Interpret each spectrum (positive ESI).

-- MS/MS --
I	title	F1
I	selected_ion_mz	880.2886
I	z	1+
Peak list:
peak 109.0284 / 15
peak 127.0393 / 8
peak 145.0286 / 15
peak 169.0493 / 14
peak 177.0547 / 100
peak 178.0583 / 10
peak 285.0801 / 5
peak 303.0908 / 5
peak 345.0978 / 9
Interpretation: Tentatively COc1cc(C=CC(=O)OCC2OC(COC(C)=O)(OC3OC(COC(C)=O)C(O)C(OC(C)=O)C3OC(C)=O)C(OC(=O)C=Cc3ccc(O)c(OC)c3)C2O)ccc1O or a related isomer (C40H46O21, [M+NH4]+). It comes off at 4.2 min.
Peak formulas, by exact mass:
109.0284 = C6H5O2+
127.0393 = C6H7O3+
145.0286 = C9H5O2+
169.0493 = C8H9O4+
177.0547 = C10H9O3+
303.0908 = C9H19O11+
345.0978 = C18H17O7+
Candidates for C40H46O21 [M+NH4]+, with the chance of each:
COc1cc(C=CC(=O)OCC2OC(COC(C)=O)(OC3OC(COC(C)=O)C(OC(C)=O)C(O)C3OC(C)=O)C(OC(=O)C=Cc3ccc(O)c(OC)c3)C2O)ccc1O (30%)
COc1cc(C=CC(=O)OCC2OC(COC(C)=O)(OC3OC(COC(C)=O)C(O)C(OC(C)=O)C3OC(C)=O)C(OC(=O)C=Cc3ccc(O)c(OC)c3)C2O)ccc1O (19%)
COc1cc(C=CC(=O)OCC2OC(COC(C)=O)(OC3OC(COC(C)=O)C(OC(C)=O)C(OC(C)=O)C3O)C(OC(=O)C=Cc3ccc(O)c(OC)c3)C2O)ccc1O (9%)
not listed (42%)

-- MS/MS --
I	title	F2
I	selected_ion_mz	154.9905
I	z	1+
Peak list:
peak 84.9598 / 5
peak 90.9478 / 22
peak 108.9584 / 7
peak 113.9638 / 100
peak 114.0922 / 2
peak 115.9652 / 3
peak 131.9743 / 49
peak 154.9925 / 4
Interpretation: Likely inorganic or metal-containing ion. It comes off at 4.3 min.

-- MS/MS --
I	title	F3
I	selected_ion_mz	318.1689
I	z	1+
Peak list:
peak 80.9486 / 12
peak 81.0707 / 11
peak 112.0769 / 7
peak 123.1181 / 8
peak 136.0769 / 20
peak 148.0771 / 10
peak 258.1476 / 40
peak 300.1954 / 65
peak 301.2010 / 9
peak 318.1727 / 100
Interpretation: Neutral losses: C2H4O2 to 258.1476. Low-mass fragments fit 81.0707 C6H9+. It comes off at 4.1 min.

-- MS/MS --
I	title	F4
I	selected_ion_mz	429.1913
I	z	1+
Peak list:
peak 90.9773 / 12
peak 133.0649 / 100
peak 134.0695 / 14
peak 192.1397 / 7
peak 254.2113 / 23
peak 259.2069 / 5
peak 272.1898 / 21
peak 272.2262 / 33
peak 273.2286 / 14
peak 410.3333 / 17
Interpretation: Best ion formula, uncertain: C24H29O7+. Much of the strong signal is not assigned to this ion. It comes off at 4.2 min.

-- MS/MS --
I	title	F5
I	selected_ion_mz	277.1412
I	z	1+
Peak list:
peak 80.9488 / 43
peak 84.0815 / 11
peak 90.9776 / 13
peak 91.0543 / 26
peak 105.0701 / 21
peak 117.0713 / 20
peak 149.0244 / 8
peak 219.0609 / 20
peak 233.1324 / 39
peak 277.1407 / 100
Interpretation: Low-mass fragments fit 105.0701 C8H9+, 91.0543 C7H7+, 84.0815 C5H10N+. It comes off at 4.2 min.

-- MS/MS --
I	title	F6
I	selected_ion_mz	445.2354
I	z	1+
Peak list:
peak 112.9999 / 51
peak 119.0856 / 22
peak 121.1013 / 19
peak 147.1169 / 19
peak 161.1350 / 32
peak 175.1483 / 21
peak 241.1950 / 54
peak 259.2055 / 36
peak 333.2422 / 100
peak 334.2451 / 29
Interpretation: Likely formula C22H37O7P ([M+H]+, ion C22H38O7P+). It comes off at 4.3 min.
Peak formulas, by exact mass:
112.9999 = CH6O4P+
119.0856 = C9H11+
121.1013 = C9H13+
147.1169 = C11H15+
175.1483 = C13H19+
241.1950 = C18H25+
259.2055 = C18H27O+
333.2422 = C21H33O3+
Candidates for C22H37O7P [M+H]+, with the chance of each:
CCC=CCC=CCC=CCC=CCCCCC(=O)OCC(O)COP(=O)(O)OC (in silico) (8%)
CCC=CCC=CCC=CCC=CCCCCC(=O)OC(CO)COP(=O)(O)OC (in silico) (3%)
not listed (89%)

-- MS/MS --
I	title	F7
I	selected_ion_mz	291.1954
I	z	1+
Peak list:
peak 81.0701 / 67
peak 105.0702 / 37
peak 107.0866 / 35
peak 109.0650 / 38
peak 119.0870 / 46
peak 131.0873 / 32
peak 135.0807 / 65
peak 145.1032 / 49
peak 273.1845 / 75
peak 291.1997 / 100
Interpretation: Tentative formulas, best first: C18H27O3+ (40% of fragment height). Under C18H27O3+: peaks explained: 273.1845 C18H25O2+, 135.0807 C9H11O+, 109.0650 C7H9O+, 107.0866 C8H11+, 105.0702 C8H9+, 81.0701 C6H9+. Neutral losses: H2O to 273.1845. It comes off at 4.2 min.

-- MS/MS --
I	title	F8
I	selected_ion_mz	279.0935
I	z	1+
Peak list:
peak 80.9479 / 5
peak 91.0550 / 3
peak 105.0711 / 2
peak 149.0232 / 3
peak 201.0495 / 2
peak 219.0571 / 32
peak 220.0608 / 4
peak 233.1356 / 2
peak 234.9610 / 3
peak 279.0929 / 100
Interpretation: Best ion formula, uncertain: C18H16OP+. It comes off at 4.1 min.

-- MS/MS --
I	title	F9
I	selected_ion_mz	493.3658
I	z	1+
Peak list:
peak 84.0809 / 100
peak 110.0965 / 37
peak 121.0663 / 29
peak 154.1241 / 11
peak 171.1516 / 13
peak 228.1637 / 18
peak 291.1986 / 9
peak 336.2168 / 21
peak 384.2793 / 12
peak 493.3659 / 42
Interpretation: Low-mass fragments fit 110.0965 C7H12N+, 84.0809 C5H10N+. It comes off at 4.2 min.

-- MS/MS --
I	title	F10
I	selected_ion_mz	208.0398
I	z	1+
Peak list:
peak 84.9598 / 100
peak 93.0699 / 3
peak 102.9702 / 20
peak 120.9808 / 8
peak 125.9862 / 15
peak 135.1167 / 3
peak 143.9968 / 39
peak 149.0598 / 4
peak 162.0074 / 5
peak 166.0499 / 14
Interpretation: Likely calcium adduct ion: CaC7H10N3O2+. It comes off at 4.2 min.

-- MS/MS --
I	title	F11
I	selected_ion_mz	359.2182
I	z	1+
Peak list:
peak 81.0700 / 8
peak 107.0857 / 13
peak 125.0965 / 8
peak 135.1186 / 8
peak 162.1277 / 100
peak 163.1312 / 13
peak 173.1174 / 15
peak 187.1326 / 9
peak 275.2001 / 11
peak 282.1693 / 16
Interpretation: Best ion formula, uncertain: C20H32NaO4+. Another ion of the same compound would help confirm this. Much of the strong signal is not assigned to this ion. It comes off at 4.2 min.

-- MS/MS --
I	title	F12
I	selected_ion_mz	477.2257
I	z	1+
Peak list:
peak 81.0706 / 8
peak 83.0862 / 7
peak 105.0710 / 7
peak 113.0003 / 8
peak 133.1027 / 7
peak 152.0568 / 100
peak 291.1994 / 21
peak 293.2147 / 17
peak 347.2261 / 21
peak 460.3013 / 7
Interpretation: Low-mass fragments fit 83.0862 C6H11+, 81.0706 C6H9+. It comes off at 4.1 min.

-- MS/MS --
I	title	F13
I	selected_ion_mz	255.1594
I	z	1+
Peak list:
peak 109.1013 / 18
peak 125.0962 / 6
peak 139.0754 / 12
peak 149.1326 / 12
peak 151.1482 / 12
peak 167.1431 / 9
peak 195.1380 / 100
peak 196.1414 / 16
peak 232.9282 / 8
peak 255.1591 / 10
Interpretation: Likely formula C14H22O4 ([M+H]+, ion C14H23O4+). It comes off at 4.1 min.
Peak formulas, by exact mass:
109.1013 = C8H13+
125.0962 = C8H13O+
139.0754 = C8H11O2+
149.1326 = C11H17+
151.1482 = C11H19+
167.1431 = C11H19O+ (loss of C3H4O3)
195.1380 = C12H19O2+ (loss of C2H4O2)
255.1591 = precursor

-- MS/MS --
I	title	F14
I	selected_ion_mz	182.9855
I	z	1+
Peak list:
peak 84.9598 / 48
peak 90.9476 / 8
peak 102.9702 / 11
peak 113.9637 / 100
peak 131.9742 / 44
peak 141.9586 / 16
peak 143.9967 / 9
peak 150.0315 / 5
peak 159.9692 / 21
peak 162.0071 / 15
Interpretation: Likely inorganic or metal-containing ion. It comes off at 4.2 min.

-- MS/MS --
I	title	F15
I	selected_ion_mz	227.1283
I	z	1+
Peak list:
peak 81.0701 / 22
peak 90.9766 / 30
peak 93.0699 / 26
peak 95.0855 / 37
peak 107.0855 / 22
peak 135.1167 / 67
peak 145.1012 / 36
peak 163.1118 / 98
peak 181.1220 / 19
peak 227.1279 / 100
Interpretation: Likely formula C12H18O4 ([M+H]+, ion C12H19O4+). It comes off at 4.2 min.
Peak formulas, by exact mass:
81.0701 = C6H9+
93.0699 = C7H9+
95.0855 = C7H11+
107.0855 = C8H11+
135.1167 = C10H15+ (loss of C2H4O4)
145.1012 = C11H13+ (loss of CH6O4)
163.1118 = C11H15O+ (loss of CH2O2 + H2O)
181.1220 = C11H17O2+ (loss of CH2O2)
227.1279 = precursor

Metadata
Source: Zea mays
Acquired on: Q-Exactive
Preparation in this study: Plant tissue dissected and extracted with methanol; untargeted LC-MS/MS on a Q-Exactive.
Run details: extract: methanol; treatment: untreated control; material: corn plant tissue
Project: Corn-Bacillus Interaction V
Keywords: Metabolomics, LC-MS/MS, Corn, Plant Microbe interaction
